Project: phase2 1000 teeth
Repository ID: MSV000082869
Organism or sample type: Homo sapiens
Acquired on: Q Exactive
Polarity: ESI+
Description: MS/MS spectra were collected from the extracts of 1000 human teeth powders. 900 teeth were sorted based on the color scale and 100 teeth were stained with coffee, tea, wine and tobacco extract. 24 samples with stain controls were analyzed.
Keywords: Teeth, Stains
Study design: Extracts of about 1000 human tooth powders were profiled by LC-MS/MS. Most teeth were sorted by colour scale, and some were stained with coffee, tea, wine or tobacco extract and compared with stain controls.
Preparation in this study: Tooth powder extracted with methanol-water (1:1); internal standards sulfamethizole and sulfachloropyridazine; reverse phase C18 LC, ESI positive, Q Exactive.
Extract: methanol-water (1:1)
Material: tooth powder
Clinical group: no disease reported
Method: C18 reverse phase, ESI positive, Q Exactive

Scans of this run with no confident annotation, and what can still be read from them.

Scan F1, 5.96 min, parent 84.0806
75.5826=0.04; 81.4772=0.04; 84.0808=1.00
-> Tentative composition C5H10N+. Possibly formed in the source.

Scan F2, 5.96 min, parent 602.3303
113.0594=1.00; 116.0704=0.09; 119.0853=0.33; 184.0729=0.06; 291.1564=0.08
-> Tentatively C=C(C)C(=O)OCCOCCOCCOc1ccc(C(C)(C)c2ccc(OCCOCCOC(=O)C(=C)C)cc2)cc1 (C33H44O9, [M+NH4]+). Class: Benzene and substituted derivatives. A better scan would help confirm this. Estimated probability 0.62.
Possible structures for C33H44O9 [M+NH4]+ (probability): C=C(C)C(=O)OCCOCCOCCOc1ccc(C(C)(C)c2ccc(OCCOCCOC(=O)C(=C)C)cc2)cc1, p=0.62 | something else, p=0.38
Peak formulas, by exact mass: m/z 113.0594 C6H9O2+ | m/z 119.0853 C9H11+

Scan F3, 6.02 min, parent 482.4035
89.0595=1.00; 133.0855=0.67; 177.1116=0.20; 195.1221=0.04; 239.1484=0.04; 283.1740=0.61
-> C25H56NO7+; most likely C25H52O7 as [M+NH4]+. No structure assigned. Class: Organooxygen compounds. Estimated probability 0.89.
Possible structures for C25H52O7 [M+NH4]+ (probability): CCCCCCCCCCCCCOCCOCCOCCOCCOCCOCCO, p=0.27 | CCCCCCCCCCCC(C)OCCOCCOCCOCCOCCOCCO (in silico), p=0.08 | something else, p=0.65
Peak formulas, by exact mass: m/z 195.1221 C8H19O5+ | m/z 239.1484 C10H23O6+ | m/z 283.1740 C12H27O7+

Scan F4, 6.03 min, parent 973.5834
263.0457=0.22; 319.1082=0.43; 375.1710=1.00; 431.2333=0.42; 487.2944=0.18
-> Tentative composition C58H87O8P2+. Estimated probability 0.83.
Possible structures for C29H43O4P [2M+H]+ (probability): CC(C)(C)c1cc2c(c(C(C)(C)C)c1)OP(=O)(O)Oc1c(cc(C(C)(C)C)cc1C(C)(C)C)C2, p=0.30 | something else, p=0.70
Peak formulas, by exact mass: m/z 263.0457 C13H12O4P+ | m/z 319.1082 C17H20O4P+ | m/z 375.1710 C21H28O4P+ | m/z 431.2333 C25H36O4P+

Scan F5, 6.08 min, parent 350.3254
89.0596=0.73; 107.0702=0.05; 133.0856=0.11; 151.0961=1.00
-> Tentatively 2-[2-(2-tridecoxyethoxy)ethoxy]ethanol, CCCCCCCCCCCCCOCCOCCOCCO or a related isomer (C19H40O4, [M+NH4]+). Class: Organooxygen compounds. Estimated probability 0.50.
Possible structures for C19H40O4 [M+NH4]+ (probability): 2-[2-(2-tridecoxyethoxy)ethoxy]ethanol, CCCCCCCCCCCCCOCCOCCOCCO, p=0.50 | 2-[2-(2-tridecan-2-yloxyethoxy)ethoxy]ethanol, CCCCCCCCCCCC(C)OCCOCCOCCO, p=0.09 | something else, p=0.41
Peak formulas, by exact mass: m/z 107.0702 C4H11O3+ | m/z 151.0961 C6H15O4+

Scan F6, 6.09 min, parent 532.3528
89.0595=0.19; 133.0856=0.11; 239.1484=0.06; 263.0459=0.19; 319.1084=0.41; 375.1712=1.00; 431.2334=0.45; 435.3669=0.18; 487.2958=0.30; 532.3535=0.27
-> Mass differences fit C2H7N to 487.2958. Fragments with one fitting formula: 133.0856 C6H13O3+, 89.0595 C4H9O2+. Possible markers: 89.0595 (polyethylene glycol unit). Formula: undetermined. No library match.

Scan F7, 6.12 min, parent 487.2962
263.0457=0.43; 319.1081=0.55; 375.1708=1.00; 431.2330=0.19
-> Tentatively CC(C)(C)c1cc2c(c(C(C)(C)C)c1)OP(=O)(O)Oc1c(cc(C(C)(C)C)cc1C(C)(C)C)C2 (C29H43O4P, [M+H]+). Class: Organic phosphoric acids and derivatives. Estimated probability 0.54.
Possible structures for C29H43O4P [M+H]+ (probability): CC(C)(C)c1cc2c(c(C(C)(C)C)c1)OP(=O)(O)Oc1c(cc(C(C)(C)C)cc1C(C)(C)C)C2, p=0.54 | CC(C)(C)c1ccc2c(C(C)(C)C)c1Cc1c(C(C)(C)C)ccc(c1C(C)(C)C)OP(=O)(O)O2, p=0.04 | COP1(=O)Oc2c(cc(C(C)(C)C)cc2C(C)(C)C)-c2cc(C(C)(C)C)cc(C(C)(C)C)c2O1, p=0.04 | CC(C)(C)c1cc2c(c(C(C)(C)C)c1)Cc1c(cc(C(C)(C)C)cc1C(C)(C)C)OP(=O)(O)O2, p=0.04 | something else, p=0.34
Peak formulas, by exact mass: m/z 263.0457 C13H12O4P+ | m/z 319.1081 C17H20O4P+ | m/z 375.1708 C21H28O4P+ | m/z 431.2330 C25H36O4P+

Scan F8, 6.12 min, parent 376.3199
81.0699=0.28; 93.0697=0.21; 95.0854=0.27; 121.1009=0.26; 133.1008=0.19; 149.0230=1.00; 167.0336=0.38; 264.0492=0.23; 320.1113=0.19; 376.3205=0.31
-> Tentative composition C24H42NO2+. Estimated probability 0.63.
Peak formulas, by exact mass: m/z 81.0699 C6H9+ | m/z 93.0697 C7H9+ | m/z 95.0854 C7H11+ | m/z 121.1009 C9H13+ | m/z 133.1008 C10H13+ | m/z 376.3205 precursor
